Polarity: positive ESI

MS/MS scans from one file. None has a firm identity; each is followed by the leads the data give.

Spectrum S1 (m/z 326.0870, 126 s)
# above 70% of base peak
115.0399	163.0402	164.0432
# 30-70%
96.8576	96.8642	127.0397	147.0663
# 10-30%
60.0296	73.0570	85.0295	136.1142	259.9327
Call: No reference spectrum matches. Formula: undetermined. By mass alone: 127.0397 C6H7O3+, 115.0399 C5H7O3+, 85.0295 C4H5O2+.

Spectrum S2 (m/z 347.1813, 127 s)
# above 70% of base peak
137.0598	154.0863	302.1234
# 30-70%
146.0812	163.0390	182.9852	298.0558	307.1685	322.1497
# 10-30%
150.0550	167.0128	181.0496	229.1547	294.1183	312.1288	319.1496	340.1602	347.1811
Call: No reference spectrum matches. Formula: undetermined. By mass alone: 146.0812 C6H12NO3+.

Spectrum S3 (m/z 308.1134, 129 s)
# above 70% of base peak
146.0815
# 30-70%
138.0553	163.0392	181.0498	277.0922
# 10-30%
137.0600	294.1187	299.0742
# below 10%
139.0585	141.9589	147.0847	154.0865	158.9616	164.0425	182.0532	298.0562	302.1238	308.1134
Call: Ion C15H18NO6+, likely [M+H]+ of C15H17NO6; structure open.
Peaks:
- 137.0600: C8H9O2+
- 138.0553: C7H8NO2+
- 146.0815: C6H12NO3+
- 154.0865: C8H12NO2+
- 163.0392: C9H7O3+
- 181.0498: C9H9O4+
- 308.1134: C15H18NO6+ (precursor)

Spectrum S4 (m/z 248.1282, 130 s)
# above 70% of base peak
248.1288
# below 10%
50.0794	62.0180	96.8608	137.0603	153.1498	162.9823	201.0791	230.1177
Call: Composition C14H18NO3+; not identified further.

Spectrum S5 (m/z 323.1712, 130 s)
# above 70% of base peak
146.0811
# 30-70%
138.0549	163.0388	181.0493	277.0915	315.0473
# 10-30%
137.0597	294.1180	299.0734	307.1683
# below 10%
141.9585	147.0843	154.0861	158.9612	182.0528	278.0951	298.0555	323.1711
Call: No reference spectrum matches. Ranked ion formulas (unconfirmed): C15H23N4O4+ (46% of fragment height).

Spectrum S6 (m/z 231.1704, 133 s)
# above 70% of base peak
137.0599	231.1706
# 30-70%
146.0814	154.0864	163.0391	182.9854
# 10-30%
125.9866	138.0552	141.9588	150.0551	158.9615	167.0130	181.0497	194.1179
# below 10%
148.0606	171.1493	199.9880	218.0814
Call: Composition C11H23N2O3+; not identified further. A better scan would help confirm this. Much of the strong signal is not assigned to this ion.

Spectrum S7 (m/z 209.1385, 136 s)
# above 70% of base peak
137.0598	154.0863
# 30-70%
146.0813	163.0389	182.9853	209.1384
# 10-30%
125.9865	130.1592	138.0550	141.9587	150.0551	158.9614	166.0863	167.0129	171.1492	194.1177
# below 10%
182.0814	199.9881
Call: Ion formula probably C9H21O5+. A better scan would help confirm this. Much of the strong signal is not assigned to this ion.

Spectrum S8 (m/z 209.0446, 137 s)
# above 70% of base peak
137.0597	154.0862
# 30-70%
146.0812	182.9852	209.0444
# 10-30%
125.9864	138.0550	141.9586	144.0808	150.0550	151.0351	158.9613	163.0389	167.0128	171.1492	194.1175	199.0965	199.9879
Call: Ion formula probably C10H9O5+. Much of the strong signal is not assigned to this ion.
